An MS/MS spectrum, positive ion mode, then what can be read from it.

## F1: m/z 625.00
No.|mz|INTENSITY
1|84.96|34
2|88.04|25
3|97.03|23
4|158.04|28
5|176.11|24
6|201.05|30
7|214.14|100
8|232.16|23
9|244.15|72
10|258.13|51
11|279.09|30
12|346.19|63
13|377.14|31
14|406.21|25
Reads as inorganic or metal-containing ion. This scan alone may not settle the call. Confidence 0.78. Retention 2.2 min.

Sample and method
Source given for the study: cover crops
Setting: hydroponic
Method: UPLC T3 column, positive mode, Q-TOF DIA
Material: root exudate
Data set: CoverCrop RootExudates LCMS/MS DIA
Tags: cover crops, root exudates
Accession: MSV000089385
